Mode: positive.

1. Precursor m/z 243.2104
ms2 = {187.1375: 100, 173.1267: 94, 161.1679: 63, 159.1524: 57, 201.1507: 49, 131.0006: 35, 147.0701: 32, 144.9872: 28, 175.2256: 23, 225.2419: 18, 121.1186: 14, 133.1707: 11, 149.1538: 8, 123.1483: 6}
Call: Ion formula probably C18H27+. May be an in-source fragment. Some main peaks are unassigned, so the spectrum may be mixed. Retention 680 s.

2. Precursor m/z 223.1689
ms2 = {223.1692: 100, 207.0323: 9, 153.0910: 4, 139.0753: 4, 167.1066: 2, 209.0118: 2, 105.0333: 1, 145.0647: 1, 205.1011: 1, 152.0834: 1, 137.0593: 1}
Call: Reads as siloxane background ion. Retention 710 s.

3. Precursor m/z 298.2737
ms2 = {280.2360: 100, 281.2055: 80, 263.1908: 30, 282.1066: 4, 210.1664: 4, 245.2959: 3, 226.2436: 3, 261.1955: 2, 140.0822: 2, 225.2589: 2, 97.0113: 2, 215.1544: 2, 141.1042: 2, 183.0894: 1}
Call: Ion formula probably C18H36NO2+. This scan alone may not settle the call. Some main peaks are unassigned, so the spectrum may be mixed. Retention 717 s.

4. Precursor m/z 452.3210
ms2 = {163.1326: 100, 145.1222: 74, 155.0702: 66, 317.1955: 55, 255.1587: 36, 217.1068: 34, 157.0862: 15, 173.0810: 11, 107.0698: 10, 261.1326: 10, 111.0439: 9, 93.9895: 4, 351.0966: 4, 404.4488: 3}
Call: Assigned ions: 217.1068 C10H17O5+, 163.1326 C8H19O3+, 155.0702 C8H11O3+, 145.1222 C8H17O2+. [M+NH4]+ of C22H42O8, probably Bis[2-(2-butoxyethoxy)ethyl] hexandioate, CCCCOCCOCCOC(=O)CCCCC(=O)OCCOCCOCCCC. Retention 707 s.
Possible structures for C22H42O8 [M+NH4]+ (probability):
Bis[2-(2-butoxyethoxy)ethyl] hexandioate, CCCCOCCOCCOC(=O)CCCCC(=O)OCCOCCOCCCC 0.72
bis[2-[2-(2-methylpropoxy)ethoxy]ethyl] hexanedioate, CC(C)COCCOCCOC(=O)CCCCC(=O)OCCOCCOCC(C)C 0.07
bis[2-(2-butoxyethoxy)ethyl] 3-methylpentanedioate, CCCCOCCOCCOC(=O)CC(C)CC(=O)OCCOCCOCCCC 0.03
not listed 0.18

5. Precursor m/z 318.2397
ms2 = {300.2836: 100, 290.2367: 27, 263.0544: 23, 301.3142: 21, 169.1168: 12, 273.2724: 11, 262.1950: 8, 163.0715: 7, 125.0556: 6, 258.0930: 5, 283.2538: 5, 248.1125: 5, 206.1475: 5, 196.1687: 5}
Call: Ion formula probably C18H33NNaO2+. This ion alone may not settle the call. Retention 704 s.

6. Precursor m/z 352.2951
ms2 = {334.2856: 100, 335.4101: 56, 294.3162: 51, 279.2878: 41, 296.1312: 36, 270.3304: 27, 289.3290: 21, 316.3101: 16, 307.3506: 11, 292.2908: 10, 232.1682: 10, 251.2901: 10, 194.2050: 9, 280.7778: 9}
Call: Precursor loses H2O to 334.2856. Ion C20H38N3O2+, likely [M+H]+ of C20H37N3O2; structure open. Some main peaks are unassigned, so the spectrum may be mixed. Retention 707 s.

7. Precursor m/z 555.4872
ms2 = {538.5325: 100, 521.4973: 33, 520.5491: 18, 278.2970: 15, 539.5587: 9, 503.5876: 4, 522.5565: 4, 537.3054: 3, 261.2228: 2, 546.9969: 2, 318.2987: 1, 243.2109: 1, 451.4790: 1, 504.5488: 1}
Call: Ion formula probably C36H63N2O2+. This scan alone may not settle the call. Some main peaks are unassigned, so the spectrum may be mixed. Retention 692 s.

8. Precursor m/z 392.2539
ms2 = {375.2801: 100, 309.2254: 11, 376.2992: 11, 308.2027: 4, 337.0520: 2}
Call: The ion is C21H34N3O4+. This scan alone may not settle the call. Some main peaks are unassigned, so the spectrum may be mixed. Retention 647 s.

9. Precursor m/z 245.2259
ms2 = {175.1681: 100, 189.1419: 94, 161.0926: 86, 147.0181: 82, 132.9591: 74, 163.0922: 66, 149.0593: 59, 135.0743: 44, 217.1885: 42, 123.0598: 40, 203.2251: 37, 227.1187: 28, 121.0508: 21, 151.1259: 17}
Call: The ion is C18H29+. This scan alone may not settle the call. Some main peaks are unassigned, so the spectrum may be mixed. Retention 696 s.

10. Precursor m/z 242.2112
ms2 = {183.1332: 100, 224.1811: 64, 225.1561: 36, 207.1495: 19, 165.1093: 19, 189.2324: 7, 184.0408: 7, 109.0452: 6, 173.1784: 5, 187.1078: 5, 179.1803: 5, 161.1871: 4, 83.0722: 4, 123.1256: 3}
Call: Ion formula probably C14H28NO2+. Some main peaks are unassigned, so the spectrum may be mixed. Retention 716 s.

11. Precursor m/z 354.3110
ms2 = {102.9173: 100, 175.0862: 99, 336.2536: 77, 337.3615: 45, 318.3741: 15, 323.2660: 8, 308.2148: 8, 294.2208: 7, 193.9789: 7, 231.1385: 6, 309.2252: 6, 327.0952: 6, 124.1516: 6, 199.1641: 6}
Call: Reads as siloxane background ion. This scan alone may not settle the call. Retention 653 s.

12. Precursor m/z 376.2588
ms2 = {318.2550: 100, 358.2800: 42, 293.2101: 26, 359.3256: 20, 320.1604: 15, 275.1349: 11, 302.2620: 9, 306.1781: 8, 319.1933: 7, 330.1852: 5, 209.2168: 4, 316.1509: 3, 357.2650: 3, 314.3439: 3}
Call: Ion formula probably C21H34N3O3+. This scan alone may not settle the call. Retention 663 s.

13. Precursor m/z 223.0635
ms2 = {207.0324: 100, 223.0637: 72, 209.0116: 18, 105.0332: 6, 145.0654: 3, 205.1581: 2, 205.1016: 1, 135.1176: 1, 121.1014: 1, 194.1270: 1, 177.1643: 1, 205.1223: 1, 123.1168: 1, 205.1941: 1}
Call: Reads as siloxane background ion. Retention 650 s.

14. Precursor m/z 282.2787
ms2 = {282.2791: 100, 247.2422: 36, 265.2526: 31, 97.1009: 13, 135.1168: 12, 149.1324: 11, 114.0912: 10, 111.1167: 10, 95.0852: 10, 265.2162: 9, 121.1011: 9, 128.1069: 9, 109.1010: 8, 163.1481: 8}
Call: Precursor loses NH3 to 265.2526, H2O + NH3 to 247.2422. A weak lead: FA 18:1 amide, C18H35NO, [M+H]+. Retention 653 s.

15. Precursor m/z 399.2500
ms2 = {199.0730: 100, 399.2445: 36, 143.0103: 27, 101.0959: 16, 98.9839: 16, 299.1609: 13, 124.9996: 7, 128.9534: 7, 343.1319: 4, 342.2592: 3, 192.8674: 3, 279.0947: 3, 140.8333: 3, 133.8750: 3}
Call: Fragment formulas: 299.1609 C12H28O6P+, 199.0730 C6H16O5P+, 143.0103 C2H8O5P+, 124.9996 C2H6O4P+, 101.0959 C6H13O+, 98.9839 H4O4P+. [M+H]+ of C18H39O7P, probably Tri(butoxyethyl)phosphate, CCCCOCCOP(=O)(OCCOCCCC)OCCOCCCC. Likely class: Organic phosphoric acids and derivatives. Retention 701 s.
Possible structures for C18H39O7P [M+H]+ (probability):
Tri(butoxyethyl)phosphate, CCCCOCCOP(=O)(OCCOCCCC)OCCOCCCC 0.89
not listed 0.11

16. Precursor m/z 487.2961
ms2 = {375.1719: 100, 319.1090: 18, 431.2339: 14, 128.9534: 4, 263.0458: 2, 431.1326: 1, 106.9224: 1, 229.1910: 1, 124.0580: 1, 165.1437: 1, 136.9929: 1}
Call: Precursor loses C4H8 to 431.2339. [M+H]+ of C29H43O4P; best candidate, uncertain: CC(C)(C)c1cc2c(c(C(C)(C)C)c1)OP(=O)(O)Oc1c(cc(C(C)(C)C)cc1C(C)(C)C)C2. Retention 712 s.
Possible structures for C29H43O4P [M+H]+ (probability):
CC(C)(C)c1cc2c(c(C(C)(C)C)c1)OP(=O)(O)Oc1c(cc(C(C)(C)C)cc1C(C)(C)C)C2 0.53
CC(C)(C)c1ccc2c(C(C)(C)C)c1Cc1c(C(C)(C)C)ccc(c1C(C)(C)C)OP(=O)(O)O2 0.04
COP1(=O)Oc2c(cc(C(C)(C)C)cc2C(C)(C)C)-c2cc(C(C)(C)C)cc(C(C)(C)C)c2O1 0.04
CC(C)(C)c1cc2c(c(C(C)(C)C)c1)Cc1c(cc(C(C)(C)C)cc1C(C)(C)C)OP(=O)(O)O2 0.04
not listed 0.35

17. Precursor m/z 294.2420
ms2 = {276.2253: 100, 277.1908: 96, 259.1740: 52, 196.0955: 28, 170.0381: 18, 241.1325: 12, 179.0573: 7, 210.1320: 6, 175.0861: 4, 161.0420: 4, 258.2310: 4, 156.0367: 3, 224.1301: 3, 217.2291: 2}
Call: Ion formula probably C18H32NO2+. Some main peaks are unassigned, so the spectrum may be mixed. Retention 687 s.

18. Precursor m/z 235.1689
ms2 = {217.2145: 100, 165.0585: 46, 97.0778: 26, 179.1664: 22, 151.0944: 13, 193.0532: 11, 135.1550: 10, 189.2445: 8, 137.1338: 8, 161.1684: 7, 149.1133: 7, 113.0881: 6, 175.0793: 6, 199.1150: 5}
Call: The ion is C15H23O2+. This scan alone may not settle the call. Some main peaks are unassigned, so the spectrum may be mixed. Retention 699 s.

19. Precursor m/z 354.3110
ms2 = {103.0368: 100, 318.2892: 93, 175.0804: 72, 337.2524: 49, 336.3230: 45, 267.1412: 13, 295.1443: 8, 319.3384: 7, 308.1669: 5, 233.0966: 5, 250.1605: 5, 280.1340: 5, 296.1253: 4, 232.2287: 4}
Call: Reads as siloxane background ion. This scan alone may not settle the call. Retention 723 s.

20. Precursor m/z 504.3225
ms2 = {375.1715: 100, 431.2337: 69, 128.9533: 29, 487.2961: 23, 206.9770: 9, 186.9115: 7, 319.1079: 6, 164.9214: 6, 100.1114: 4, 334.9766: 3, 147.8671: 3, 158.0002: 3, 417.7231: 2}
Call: Precursor loses NH3 to 487.2961. Peaks explained: 487.2961 C29H44O4P+, 431.2337 C25H36O4P+, 375.1715 C21H28O4P+. Ion formula probably C29H47NO4P+. Retention 699 s.
Possible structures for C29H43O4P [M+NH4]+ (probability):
CC(C)(C)c1cc2c(c(C(C)(C)C)c1)OP(=O)(O)Oc1c(cc(C(C)(C)C)cc1C(C)(C)C)C2 0.47
not listed 0.53

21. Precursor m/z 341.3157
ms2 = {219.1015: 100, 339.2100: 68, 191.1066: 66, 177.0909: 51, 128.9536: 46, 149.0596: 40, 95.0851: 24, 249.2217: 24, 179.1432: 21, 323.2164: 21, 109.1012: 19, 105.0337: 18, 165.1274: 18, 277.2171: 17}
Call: Small ions: 109.1012 C8H13+, 95.0851 C7H11+. Formula: undetermined. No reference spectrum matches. Retention 657 s.

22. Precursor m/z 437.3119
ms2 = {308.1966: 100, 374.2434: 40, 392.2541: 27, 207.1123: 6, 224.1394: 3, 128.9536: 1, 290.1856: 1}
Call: Precursor loses C2H7N to 392.2541. Ranked ion formulas (unconfirmed): C23H41N4O4+ (score 0.57, explains 96%). The first would be C23H40N4O4 as [M+H]+. Under C23H41N4O4+: peaks explained: 392.2541 C21H34N3O4+, 374.2434 C21H32N3O3+, 308.1966 C16H26N3O3+, 207.1123 C11H15N2O2+. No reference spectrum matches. Retention 649 s.

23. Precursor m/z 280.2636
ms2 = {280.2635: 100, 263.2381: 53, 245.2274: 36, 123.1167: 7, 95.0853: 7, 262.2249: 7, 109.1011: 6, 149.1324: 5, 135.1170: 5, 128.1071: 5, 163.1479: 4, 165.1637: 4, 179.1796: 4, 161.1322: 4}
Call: Precursor loses NH3 to 263.2381, H2O + NH3 to 245.2274. Fragments: 123.1167 C9H15+, 109.1011 C8H13+, 95.0853 C7H11+. The ion is C18H34NO+. Retention 656 s.

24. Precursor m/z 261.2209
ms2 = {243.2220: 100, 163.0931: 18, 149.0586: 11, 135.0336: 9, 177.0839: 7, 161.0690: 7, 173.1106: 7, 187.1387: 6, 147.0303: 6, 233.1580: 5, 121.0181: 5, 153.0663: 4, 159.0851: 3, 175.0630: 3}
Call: Ion formula probably C18H29O+. This scan alone may not settle the call. Some main peaks are unassigned, so the spectrum may be mixed. Retention 662 s.

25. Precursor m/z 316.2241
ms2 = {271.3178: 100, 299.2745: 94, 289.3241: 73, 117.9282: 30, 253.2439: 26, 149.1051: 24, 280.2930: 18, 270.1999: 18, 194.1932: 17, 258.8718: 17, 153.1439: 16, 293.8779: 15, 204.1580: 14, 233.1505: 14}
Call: Ion formula probably C18H31NNaO2+. This ion alone may not settle the call. Some main peaks are unassigned, so the spectrum may be mixed. Retention 710 s.

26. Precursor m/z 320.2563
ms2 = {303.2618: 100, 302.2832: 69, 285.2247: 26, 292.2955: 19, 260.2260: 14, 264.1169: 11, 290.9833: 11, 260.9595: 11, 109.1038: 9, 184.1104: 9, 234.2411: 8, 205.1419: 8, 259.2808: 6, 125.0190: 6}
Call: Ion formula probably C18H35NNaO2+. This ion alone may not settle the call. Retention 684 s.

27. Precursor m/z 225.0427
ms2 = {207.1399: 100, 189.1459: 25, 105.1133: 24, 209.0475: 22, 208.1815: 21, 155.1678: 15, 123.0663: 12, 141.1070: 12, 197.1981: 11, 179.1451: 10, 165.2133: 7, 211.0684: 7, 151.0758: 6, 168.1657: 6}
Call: Small ions: 123.0663 C5H7N4+. Formula: undetermined. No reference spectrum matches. Retention 685 s.

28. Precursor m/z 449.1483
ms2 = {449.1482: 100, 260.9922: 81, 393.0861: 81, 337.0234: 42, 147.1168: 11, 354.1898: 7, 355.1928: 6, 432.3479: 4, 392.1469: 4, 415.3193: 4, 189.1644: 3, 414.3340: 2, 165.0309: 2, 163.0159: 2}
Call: Precursor loses C4H8 to 393.0861. Small ions: 147.1168 C11H15+. Formula: undetermined. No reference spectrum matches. Retention 659 s.

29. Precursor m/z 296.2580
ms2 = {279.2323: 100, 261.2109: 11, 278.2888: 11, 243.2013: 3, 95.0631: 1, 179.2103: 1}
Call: Precursor loses NH3 to 279.2323. Ion C18H34NO2+, likely [M+NH4]+ of C18H30O2; structure open. This scan alone may not settle the call. Retention 679 s.

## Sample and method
Species: Homo sapiens
Acquired on: LTQ Orbitrap Velos
Time: 12 hours
Method: lipidomics, positive mode
Treatment: MERS-CoV expressing RFP infection
Material: Calu-3 2B4 cells
Project: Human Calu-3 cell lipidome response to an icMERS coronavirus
